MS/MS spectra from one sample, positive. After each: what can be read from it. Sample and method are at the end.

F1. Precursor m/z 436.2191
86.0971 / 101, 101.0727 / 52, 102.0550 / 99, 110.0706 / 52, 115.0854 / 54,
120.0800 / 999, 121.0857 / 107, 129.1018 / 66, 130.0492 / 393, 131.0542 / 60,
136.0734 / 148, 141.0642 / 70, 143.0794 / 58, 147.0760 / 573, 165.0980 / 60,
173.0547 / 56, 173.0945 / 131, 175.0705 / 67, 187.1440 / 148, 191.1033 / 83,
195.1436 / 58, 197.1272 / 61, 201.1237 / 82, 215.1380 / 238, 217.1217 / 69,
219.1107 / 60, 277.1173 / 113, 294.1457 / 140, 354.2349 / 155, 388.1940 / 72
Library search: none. No confident formula. By mass alone: 173.0547 C6H9N2O4+, 147.0760 C5H11N2O3+, 130.0492 C5H8NO3+, 129.1018 C6H13N2O+, 110.0706 C5H8N3+, 102.0550 C4H8NO2+. RT = 66 s

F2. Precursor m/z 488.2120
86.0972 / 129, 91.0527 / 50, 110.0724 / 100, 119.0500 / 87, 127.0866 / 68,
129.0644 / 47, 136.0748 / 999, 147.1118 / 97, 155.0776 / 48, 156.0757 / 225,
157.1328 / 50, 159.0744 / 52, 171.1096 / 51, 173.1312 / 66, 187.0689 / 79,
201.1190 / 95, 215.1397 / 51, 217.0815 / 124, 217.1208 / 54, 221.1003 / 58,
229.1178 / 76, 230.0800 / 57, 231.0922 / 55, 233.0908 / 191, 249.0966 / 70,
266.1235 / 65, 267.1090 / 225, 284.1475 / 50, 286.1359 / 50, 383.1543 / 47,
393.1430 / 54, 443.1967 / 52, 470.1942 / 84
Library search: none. No confident formula. By mass alone: 157.1328 C8H17N2O+, 127.0866 C6H11N2O+. RT = 82 s

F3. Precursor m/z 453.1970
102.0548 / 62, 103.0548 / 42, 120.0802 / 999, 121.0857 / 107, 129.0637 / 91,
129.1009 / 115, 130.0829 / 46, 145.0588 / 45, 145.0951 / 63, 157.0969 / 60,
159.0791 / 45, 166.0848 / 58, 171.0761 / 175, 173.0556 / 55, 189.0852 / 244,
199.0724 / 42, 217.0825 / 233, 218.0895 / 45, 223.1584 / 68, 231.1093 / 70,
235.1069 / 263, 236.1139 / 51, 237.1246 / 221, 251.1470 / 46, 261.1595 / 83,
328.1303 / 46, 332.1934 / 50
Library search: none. No confident formula. By mass alone: 173.0556 C6H9N2O4+, 171.0761 C7H11N2O3+, 157.0969 C7H13N2O2+, 102.0548 C4H8NO2+. RT = 107 s

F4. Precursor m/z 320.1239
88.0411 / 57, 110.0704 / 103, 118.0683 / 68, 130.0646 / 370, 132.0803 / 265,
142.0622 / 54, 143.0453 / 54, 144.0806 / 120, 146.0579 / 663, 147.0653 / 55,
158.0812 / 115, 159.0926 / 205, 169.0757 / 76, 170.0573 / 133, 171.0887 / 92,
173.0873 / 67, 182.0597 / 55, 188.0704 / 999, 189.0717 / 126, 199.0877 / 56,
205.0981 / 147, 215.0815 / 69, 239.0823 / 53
[M+H]+ of C15H17N3O5; a weak lead is aspartyltryptophan, NC(CC(=O)O)C(=O)NC(Cc1c[nH]c2ccccc12)C(=O)O or something close to it. Class: Carboxylic acids and derivatives. RT = 117 s.
Assigned peaks: 110.0704 C5H8N3+; 130.0646 C9H8N+; 132.0803 C9H10N+; 143.0453 C5H7N2O3+; 144.0806 C10H10N+; 147.0653 C6H11O4+; 158.0812 C7H12NO3+; 169.0757 C11H9N2+; 170.0573 C8H10O4+•; 182.0597 C12H8NO+; 188.0704 C11H10NO2+; 215.0815 C12H11N2O2+
Candidates for C15H17N3O5 [M+H]+, with the chance of each: aspartyltryptophan, NC(CC(=O)O)C(=O)NC(Cc1c[nH]c2ccccc12)C(=O)O: 62%; NC(CC(=O)NC(Cc1c[nH]c2ccccc12)C(=O)O)C(=O)O: 4%; none of these: 34%

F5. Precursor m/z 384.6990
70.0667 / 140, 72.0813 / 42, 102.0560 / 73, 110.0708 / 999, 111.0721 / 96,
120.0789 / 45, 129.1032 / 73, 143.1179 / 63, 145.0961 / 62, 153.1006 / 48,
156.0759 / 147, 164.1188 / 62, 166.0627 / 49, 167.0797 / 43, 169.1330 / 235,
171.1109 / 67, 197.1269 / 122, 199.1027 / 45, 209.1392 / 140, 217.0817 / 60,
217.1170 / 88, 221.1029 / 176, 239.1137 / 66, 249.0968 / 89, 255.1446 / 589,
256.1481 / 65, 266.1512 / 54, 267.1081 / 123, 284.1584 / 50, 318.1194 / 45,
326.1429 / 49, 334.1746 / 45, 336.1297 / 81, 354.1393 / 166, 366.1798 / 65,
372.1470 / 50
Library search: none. No confident formula. By mass alone: 169.1330 C9H17N2O+, 156.0759 C6H10N3O2+, 145.0961 C6H13N2O2+, 143.1179 C7H15N2O+, 110.0708 C5H8N3+. RT = 135 s

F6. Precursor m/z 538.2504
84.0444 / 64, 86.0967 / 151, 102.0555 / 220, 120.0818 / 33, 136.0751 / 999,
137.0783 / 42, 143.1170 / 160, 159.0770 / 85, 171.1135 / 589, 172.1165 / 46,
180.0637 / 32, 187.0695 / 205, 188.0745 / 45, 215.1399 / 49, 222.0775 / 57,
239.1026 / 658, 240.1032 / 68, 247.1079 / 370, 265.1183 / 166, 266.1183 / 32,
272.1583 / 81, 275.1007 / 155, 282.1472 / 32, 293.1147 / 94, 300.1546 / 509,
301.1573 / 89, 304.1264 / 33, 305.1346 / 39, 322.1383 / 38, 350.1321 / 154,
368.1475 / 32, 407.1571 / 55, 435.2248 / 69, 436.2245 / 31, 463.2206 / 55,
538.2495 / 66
Ion formula probably C24H36N5O9+. RT = 135 s.
Assigned peaks: 84.0444 C4H6NO+; 86.0967 C5H12N+; 102.0555 C4H8NO2+; 136.0751 C8H10NO+; 143.1170 C7H15N2O+; 187.0695 C5H9N5O3+•; 222.0775 C12H8N5+; 239.1026 C11H15N2O4+; 247.1079 C13H15N2O3+; 265.1183 C13H17N2O4+; 275.1007 C12H13N5O3+•; 300.1546 C13H22N3O5+; 350.1321 C13H22N2O9+•; 538.2495 C24H36N5O9+ (precursor)

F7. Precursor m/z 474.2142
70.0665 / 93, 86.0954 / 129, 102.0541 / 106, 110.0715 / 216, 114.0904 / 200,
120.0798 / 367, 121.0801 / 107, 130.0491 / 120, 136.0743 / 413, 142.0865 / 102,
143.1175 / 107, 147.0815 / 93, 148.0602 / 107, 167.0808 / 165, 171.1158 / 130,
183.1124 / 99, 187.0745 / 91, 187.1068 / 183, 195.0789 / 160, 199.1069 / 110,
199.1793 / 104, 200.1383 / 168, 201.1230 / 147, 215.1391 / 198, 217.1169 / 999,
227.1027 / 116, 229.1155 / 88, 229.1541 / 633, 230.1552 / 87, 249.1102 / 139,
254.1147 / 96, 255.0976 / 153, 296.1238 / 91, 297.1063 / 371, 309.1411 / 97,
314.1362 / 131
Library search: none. No confident formula. By mass alone: 171.1158 C13H15+, 167.0808 C8H11N2O2+, 148.0602 C5H10NO4+, 143.1175 C7H15N2O+, 142.0865 C7H12NO2+, 130.0491 C5H8NO3+, 102.0541 C4H8NO2+. RT = 142 s

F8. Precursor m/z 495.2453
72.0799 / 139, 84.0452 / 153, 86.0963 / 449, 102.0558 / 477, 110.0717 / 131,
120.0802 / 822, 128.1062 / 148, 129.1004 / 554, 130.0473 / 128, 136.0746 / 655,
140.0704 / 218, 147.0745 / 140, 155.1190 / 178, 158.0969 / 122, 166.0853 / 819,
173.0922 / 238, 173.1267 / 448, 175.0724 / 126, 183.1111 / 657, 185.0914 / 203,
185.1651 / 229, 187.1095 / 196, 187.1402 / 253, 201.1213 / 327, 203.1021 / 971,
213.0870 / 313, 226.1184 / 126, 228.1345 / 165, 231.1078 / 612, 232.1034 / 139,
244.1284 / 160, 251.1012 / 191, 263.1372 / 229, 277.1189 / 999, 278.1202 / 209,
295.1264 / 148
C23H35N4O8+; most likely C23H34N4O8 as [M+H]+. No structure assigned. RT = 166 s.
Assigned peaks: 72.0799 C4H10N+; 86.0963 C5H12N+; 110.0717 C5H8N3+; 128.1062 C7H14NO+; 136.0746 C8H10NO+; 140.0704 C7H10NO2+; 158.0969 C11H12N+; 166.0853 C9H12NO2+; 173.0922 C7H13N2O3+; 185.0914 C8H13N2O3+; 185.1651 C10H21N2O+; 187.1095 C11H13N3+•; 203.1021 C8H15N2O4+; 213.0870 C9H13N2O4+; 226.1184 C10H16N3O3+; 228.1345 C10H18N3O3+; 231.1078 C8H15N4O4+; 244.1284 C10H18N3O4+; 251.1012 C12H15N2O4+
Candidates for C23H34N4O8 [M+H]+, with the chance of each: CC(C)C(N)C(=O)NC(C(=O)NC(CCC(=O)O)C(=O)NC(Cc1ccccc1)C(=O)O)C(C)O (in silico): 17%; none of these: 83%

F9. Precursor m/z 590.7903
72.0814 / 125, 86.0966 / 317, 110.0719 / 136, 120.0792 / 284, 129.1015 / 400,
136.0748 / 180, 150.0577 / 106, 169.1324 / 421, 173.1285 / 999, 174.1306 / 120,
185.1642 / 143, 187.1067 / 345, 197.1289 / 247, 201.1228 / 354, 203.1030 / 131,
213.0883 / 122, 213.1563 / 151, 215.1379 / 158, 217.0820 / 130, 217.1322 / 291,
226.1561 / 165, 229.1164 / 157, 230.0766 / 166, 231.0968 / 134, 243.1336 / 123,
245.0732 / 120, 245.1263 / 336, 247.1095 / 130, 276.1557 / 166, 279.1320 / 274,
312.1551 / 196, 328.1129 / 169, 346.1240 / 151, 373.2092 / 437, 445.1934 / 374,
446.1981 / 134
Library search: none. No confident formula. By mass alone: 173.1285 C8H17N2O2+, 129.1015 C6H13N2O+, 86.0966 C5H12N+. RT = 169 s

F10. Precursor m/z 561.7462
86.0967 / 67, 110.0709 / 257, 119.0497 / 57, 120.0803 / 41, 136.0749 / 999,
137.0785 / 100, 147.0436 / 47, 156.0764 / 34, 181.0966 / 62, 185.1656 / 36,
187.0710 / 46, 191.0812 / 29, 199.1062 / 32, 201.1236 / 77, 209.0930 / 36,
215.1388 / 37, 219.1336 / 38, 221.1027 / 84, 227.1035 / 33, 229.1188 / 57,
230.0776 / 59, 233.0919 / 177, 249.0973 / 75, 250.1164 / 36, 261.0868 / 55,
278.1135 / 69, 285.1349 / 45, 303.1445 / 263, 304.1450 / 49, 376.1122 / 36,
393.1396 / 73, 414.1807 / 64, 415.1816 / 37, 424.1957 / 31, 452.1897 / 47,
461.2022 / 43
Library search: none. No confident formula. By mass alone: 110.0709 C5H8N3+, 86.0967 C5H12N+. RT = 180 s

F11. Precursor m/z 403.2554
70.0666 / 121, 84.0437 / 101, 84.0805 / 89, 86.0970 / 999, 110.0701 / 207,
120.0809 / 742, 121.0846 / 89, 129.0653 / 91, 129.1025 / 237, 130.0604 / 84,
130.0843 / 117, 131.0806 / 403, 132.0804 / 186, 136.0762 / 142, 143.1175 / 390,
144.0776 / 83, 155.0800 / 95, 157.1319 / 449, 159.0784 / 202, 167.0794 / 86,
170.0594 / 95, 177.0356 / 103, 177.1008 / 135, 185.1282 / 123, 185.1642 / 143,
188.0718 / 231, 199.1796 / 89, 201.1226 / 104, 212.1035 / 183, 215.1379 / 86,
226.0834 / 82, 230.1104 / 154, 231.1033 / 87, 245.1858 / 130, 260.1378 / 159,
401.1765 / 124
C18H35N4O6+; most likely C18H34N4O6 as [M+H]+. No structure assigned. RT = 182 s.
Assigned peaks: 84.0437 C4H6NO+; 84.0805 C5H10N+; 86.0970 C5H12N+; 110.0701 C5H8N3+; 129.0653 C5H9N2O2+; 129.1025 C6H13N2O+; 130.0604 C4H8N3O2+; 131.0806 C5H11N2O2+; 132.0804 C9H10N+; 136.0762 C8H10NO+; 143.1175 C7H15N2O+; 159.0784 C9H9N3+•; 170.0594 C11H8NO+; 177.1008 C10H13N2O+; 185.1282 C9H17N2O2+; 185.1642 C10H21N2O+; 199.1796 C11H23N2O+; 201.1226 C9H17N2O3+; 212.1035 C11H16O4+•; 215.1379 C10H19N2O3+; 245.1858 C12H25N2O3+

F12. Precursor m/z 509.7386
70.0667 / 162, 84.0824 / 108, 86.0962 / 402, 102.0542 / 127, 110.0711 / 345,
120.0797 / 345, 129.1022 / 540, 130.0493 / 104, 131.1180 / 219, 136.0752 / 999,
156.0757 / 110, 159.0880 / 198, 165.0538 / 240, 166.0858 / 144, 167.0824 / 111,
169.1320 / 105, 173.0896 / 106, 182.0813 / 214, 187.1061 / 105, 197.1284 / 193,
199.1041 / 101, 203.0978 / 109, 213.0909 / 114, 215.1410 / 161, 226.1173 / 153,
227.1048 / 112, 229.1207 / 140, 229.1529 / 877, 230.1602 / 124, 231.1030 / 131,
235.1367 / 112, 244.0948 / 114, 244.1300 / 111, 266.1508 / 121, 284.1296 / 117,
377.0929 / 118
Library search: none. No confident formula. By mass alone: 156.0757 C6H10N3O2+, 136.0752 C8H10NO+, 131.1180 C6H15N2O+, 130.0493 C5H8NO3+, 129.1022 C6H13N2O+, 110.0711 C5H8N3+, 102.0542 C4H8NO2+, 86.0962 C5H12N+. RT = 183 s

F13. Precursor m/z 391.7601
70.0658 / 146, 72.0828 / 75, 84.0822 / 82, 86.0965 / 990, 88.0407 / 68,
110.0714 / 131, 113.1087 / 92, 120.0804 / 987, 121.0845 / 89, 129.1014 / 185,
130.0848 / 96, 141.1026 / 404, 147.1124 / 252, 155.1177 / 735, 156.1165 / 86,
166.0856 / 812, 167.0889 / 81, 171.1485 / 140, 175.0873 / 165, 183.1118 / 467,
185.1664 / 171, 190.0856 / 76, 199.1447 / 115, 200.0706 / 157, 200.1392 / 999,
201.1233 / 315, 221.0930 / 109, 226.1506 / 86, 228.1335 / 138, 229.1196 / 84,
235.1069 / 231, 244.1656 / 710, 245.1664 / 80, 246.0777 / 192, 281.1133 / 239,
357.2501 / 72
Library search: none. No confident formula. By mass alone: 171.1485 C9H19N2O+, 155.1177 C8H15N2O+, 147.1124 C6H15N2O2+, 86.0965 C5H12N+. RT = 193 s

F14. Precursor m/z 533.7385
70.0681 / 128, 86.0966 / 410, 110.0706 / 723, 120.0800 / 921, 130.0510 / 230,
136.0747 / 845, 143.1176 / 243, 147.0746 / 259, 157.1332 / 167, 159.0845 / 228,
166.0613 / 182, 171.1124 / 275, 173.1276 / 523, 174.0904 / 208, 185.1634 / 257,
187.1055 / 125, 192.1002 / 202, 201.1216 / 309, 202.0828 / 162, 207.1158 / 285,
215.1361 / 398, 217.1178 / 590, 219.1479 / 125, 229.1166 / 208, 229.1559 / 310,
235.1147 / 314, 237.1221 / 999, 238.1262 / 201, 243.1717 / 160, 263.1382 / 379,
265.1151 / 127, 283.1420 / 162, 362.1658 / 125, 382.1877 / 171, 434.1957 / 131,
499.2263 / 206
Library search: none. No confident formula. By mass alone: 171.1124 C8H15N2O2+, 157.1332 C8H17N2O+, 143.1176 C7H15N2O+, 110.0706 C5H8N3+, 86.0966 C5H12N+. RT = 198 s

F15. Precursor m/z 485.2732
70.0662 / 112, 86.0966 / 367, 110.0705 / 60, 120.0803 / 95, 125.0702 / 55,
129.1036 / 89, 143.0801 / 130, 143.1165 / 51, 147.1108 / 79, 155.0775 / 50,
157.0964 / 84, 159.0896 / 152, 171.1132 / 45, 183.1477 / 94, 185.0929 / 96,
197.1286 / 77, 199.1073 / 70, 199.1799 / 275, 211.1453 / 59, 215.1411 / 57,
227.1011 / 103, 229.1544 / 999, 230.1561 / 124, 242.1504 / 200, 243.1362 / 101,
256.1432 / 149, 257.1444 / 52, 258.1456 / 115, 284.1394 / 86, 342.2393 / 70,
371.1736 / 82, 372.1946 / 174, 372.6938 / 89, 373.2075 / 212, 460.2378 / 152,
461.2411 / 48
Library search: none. No confident formula. By mass alone: 110.0705 C5H8N3+, 86.0966 C5H12N+. RT = 207 s

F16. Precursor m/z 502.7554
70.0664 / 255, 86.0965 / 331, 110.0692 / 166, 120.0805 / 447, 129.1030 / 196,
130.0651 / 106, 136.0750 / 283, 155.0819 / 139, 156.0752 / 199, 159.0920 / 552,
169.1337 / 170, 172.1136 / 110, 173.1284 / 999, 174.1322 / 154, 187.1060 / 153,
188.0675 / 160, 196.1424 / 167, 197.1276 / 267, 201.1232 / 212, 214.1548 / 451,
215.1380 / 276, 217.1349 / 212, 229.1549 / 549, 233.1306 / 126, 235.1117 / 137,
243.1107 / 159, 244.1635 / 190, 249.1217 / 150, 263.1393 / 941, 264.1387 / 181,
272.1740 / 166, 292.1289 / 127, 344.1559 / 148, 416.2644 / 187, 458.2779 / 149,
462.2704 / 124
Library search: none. No confident formula. By mass alone: 173.1284 C8H17N2O2+, 169.1337 C9H17N2O+, 136.0750 C8H10NO+, 130.0651 C9H8N+, 86.0965 C5H12N+. RT = 213 s

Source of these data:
Organism: Mus musculus
Instrument: impact
Method: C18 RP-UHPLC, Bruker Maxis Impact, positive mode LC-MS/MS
